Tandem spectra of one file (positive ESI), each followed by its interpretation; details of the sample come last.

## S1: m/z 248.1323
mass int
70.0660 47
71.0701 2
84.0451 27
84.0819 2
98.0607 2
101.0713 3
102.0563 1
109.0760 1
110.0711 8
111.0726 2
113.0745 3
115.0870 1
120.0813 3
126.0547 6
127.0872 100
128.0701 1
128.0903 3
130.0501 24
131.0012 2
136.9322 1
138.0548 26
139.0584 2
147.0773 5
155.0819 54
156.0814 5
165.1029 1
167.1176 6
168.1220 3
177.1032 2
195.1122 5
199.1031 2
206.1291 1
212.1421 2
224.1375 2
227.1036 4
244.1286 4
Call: C10H19N2O5+; most likely C10H18N2O5 as [M+H]+. No structure assigned. What was isolated is the M+1 isotope of that ion. (p = 0.78). Observed at 0.6 min.

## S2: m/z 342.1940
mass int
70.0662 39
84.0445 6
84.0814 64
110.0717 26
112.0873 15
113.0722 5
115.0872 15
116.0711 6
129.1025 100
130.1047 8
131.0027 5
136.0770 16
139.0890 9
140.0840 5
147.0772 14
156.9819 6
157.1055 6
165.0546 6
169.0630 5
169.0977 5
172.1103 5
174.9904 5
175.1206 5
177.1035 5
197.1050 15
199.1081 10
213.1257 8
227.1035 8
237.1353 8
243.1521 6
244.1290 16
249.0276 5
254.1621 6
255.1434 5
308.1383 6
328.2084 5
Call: Small ions: 136.0770 C8H10NO+, 116.0711 C5H10NO2+, 115.0872 C5H11N2O+, 113.0722 C5H9N2O+, 84.0814 C5H10N+, 84.0445 C4H6NO+, 70.0662 C4H8N+. Commonly read as 136.0770 (tyrosine immonium), 84.0814 (lysine or pipecolate immonium), 70.0662 (proline immonium), though other structures fit. Formula candidates: C18H24N5O2+, score 0.12. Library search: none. Observed at 0.4 min.

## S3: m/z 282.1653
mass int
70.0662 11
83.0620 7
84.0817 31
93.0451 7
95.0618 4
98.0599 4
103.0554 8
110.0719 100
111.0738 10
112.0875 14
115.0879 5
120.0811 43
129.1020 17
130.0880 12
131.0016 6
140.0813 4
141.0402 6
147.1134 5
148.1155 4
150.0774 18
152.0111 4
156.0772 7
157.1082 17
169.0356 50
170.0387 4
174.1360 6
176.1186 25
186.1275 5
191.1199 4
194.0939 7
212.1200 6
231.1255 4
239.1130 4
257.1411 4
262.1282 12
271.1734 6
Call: Small ions: 120.0811 C8H10N+, 115.0879 C5H11N2O+, 103.0554 C8H7+, 93.0451 C5H5N2+, 84.0817 C5H10N+, 83.0620 C4H7N2+, 70.0662 C4H8N+. Commonly read as 120.0811 (phenylalanine immonium), 84.0817 (lysine or pipecolate immonium), though other structures fit. No confident formula. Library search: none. Observed at 0.4 min.

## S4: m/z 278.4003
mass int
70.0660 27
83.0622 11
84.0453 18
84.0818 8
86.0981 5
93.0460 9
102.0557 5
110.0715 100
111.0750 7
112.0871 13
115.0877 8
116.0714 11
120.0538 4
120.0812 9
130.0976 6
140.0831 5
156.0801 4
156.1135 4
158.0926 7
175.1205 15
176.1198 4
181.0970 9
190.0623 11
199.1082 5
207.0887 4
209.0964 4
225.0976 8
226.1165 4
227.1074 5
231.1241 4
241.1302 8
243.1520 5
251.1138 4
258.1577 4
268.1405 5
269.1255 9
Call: Small ions: 70.0660 C4H8N+. Commonly read as 70.0660 (proline immonium), though other structures fit. No confident formula. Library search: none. Observed at 0.6 min.

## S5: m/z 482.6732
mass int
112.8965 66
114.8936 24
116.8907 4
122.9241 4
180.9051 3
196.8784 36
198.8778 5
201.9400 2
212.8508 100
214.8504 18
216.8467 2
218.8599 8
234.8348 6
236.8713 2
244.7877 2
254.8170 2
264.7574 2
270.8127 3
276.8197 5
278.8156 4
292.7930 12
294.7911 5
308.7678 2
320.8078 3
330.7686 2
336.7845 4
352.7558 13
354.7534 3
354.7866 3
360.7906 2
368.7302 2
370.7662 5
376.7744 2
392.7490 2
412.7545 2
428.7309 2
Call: Reads as inorganic or metal-containing ion. (p = 0.80). Observed at 0.2 min.

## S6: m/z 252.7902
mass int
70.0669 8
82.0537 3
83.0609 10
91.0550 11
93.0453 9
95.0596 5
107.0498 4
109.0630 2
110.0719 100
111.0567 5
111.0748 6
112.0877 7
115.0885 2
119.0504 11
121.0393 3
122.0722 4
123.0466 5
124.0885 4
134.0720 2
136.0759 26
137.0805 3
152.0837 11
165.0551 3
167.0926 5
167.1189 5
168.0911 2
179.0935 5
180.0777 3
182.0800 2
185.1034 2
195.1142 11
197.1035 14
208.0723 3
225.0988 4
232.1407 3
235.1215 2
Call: No confident formula. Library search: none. Observed at 0.4 min.

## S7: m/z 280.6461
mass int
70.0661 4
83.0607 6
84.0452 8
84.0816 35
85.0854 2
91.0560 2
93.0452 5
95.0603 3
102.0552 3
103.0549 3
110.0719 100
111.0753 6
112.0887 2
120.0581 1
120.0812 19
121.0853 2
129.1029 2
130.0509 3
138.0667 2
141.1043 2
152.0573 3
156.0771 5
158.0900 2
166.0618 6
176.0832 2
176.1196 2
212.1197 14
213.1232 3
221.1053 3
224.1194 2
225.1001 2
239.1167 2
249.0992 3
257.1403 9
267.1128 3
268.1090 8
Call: No confident formula. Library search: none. Observed at 0.6 min.

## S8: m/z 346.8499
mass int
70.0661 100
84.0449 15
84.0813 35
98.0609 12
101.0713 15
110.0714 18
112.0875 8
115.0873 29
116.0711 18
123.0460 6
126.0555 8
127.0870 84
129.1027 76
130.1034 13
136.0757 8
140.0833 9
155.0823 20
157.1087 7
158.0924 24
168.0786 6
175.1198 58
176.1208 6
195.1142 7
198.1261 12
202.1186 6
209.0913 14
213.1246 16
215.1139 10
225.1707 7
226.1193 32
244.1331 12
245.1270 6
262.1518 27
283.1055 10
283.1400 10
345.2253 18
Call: Small ions: 116.0711 C5H10NO2+, 115.0873 C5H11N2O+, 101.0713 C4H9N2O+, 84.0813 C5H10N+, 84.0449 C4H6NO+, 70.0661 C4H8N+. Commonly read as 84.0813 (lysine or pipecolate immonium), 70.0661 (proline immonium), though other structures fit. No confident formula. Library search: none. Observed at 0.4 min.

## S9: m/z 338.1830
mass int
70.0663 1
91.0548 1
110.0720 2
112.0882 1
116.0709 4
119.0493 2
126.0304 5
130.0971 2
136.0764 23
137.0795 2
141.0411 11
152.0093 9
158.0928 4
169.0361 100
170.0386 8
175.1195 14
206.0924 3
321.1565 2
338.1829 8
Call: Ion formula probably C15H24N5O4+. (p = 0.67). Observed at 0.3 min.
Peak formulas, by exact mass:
  116.0709 = C5H10NO2+
  126.0304 = C4H4N3O2+
  136.0764 = C8H10NO+
  141.0411 = C4H5N4O2+
  169.0361 = C5H5N4O3+
  175.1195 = C6H15N4O2+
  338.1829 = C15H24N5O4+ (precursor)

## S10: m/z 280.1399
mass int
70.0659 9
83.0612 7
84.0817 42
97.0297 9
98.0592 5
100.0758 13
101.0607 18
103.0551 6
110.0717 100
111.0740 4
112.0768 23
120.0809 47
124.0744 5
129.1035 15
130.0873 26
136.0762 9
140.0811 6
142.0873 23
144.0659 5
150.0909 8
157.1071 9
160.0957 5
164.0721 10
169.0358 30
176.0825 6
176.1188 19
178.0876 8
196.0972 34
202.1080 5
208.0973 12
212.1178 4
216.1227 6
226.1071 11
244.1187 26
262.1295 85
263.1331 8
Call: C11H22NO7+; most likely C11H21NO7 as [M+H]+. No structure assigned. (p = 0.77). Observed at 0.3 min.
Peak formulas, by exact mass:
  70.0659 = C4H8N+
  84.0817 = C5H10N+
  97.0297 = C5H5O2+
  100.0758 = C5H10NO+
  101.0607 = C5H9O2+
  103.0551 = C8H7+
  120.0809 = C8H10N+
  130.0873 = C6H12NO2+
  136.0762 = C8H10NO+
  142.0873 = C7H12NO2+
  144.0659 = C6H10NO3+
  150.0909 = C9H12NO+
  164.0721 = C9H10NO2+
  169.0358 = C4H9O7+
  178.0876 = C10H12NO2+
  196.0972 = C10H14NO3+
  202.1080 = C9H16NO4+
  208.0973 = C11H14NO3+
  216.1227 = C10H18NO4+
  226.1071 = C11H16NO4+
  244.1187 = C11H18NO5+
  262.1295 = C11H20NO6+
Ranked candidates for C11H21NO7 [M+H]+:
  10% O=C(O)CCCCNCC(=O)C(O)C(O)C(O)CO
  4% N-(1-deoxy-fructopyranos-1-yl)-valine betaine, CC(C)C(NCC1(O)OCC(O)C(O)C1O)C(=O)O
  4% O=C(O)CCCCNCC1(O)OC(CO)C(O)C1O (in silico)
  3% O=CC(NCCCCC(=O)O)C(O)C(O)C(O)CO
  79% none of these

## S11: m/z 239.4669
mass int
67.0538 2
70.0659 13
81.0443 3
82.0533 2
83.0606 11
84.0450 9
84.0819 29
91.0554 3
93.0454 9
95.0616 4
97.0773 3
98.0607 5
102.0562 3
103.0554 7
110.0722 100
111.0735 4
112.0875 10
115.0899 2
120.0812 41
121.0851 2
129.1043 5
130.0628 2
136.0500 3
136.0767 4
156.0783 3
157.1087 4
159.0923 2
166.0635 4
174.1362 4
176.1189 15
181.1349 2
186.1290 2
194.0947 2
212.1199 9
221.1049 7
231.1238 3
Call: No confident formula. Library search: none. Observed at 0.5 min.

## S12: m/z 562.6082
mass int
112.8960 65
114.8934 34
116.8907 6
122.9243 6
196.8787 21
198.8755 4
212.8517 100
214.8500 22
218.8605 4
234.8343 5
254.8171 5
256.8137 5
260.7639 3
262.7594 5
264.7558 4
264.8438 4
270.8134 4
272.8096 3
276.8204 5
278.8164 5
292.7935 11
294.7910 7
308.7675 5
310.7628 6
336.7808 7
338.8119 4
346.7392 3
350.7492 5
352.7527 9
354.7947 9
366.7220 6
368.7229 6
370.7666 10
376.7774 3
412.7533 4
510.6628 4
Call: Reads as inorganic or metal-containing ion. (p = 0.80). Observed at 0.2 min.

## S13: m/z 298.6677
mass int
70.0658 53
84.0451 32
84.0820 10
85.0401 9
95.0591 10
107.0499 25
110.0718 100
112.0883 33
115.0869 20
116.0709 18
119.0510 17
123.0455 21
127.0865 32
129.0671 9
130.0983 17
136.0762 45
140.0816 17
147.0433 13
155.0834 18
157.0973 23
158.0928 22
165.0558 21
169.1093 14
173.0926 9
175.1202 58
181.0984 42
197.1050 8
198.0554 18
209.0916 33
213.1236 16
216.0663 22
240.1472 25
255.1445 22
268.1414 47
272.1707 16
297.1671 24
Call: Small ions: 85.0401 C3H5N2O+, 84.0820 C5H10N+, 84.0451 C4H6NO+, 70.0658 C4H8N+. Commonly read as 84.0451 (glutamate or glutamine fragment), 70.0658 (proline immonium), though other structures fit. No confident formula. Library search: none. Observed at 0.6 min.

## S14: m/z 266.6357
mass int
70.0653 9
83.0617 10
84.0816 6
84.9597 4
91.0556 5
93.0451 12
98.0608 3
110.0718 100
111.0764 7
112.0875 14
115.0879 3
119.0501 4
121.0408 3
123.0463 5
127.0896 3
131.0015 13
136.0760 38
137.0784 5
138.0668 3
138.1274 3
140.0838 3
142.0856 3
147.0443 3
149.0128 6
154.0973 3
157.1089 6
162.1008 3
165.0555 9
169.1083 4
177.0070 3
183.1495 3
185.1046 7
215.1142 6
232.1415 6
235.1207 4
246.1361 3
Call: No confident formula. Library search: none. Observed at 0.4 min.

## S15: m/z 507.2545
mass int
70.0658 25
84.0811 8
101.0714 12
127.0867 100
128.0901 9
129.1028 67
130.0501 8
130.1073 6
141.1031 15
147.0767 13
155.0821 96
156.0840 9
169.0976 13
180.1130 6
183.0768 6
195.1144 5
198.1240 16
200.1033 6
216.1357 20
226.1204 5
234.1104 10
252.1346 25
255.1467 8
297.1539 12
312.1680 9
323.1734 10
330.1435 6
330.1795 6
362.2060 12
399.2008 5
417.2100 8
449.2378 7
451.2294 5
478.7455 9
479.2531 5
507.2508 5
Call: Small ions: 147.0767 C5H11N2O3+, 130.0501 C5H8NO3+, 101.0714 C4H9N2O+, 84.0811 C5H10N+, 70.0658 C4H8N+. Commonly read as 70.0658 (proline immonium), though other structures fit. No confident formula. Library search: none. Observed at 0.5 min.

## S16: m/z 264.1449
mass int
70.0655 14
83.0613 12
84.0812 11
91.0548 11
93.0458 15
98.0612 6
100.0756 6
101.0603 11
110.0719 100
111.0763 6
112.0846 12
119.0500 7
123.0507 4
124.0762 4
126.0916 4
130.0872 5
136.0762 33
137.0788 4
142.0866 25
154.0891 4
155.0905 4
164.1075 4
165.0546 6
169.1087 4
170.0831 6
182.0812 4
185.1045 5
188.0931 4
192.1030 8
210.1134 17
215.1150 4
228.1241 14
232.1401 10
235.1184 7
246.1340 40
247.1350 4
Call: C12H18N5O2+; most likely C12H17N5O2 as [M+H]+. No structure assigned. (p = 0.72). Observed at 0.4 min.
Peak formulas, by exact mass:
  70.0655 = C4H8N+
  83.0613 = C4H7N2+
  84.0812 = C5H10N+
  91.0548 = C7H7+
  93.0458 = C5H5N2+
  98.0612 = C5H8NO+
  100.0756 = C5H10NO+
  101.0603 = C5H9O2+
  110.0719 = C5H8N3+
  119.0500 = C8H7O+
  124.0762 = C7H10NO+
  130.0872 = C6H12NO2+
  136.0762 = C8H10NO+
  142.0866 = C7H12NO2+
  185.1045 = C7H13N4O2+
  188.0931 = C9H10N5+
  210.1134 = C9H14N4O2+•
  228.1241 = C12H14N5+
  235.1184 = C11H15N4O2+

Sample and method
Species: Homo sapiens
Mass spectrometer: maXis
Preparation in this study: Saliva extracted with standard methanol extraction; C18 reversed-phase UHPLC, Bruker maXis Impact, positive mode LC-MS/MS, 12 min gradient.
Material: saliva
Extract: methanol
Time: time point 8
Study: SEED - Saliva Metabolomics
Repository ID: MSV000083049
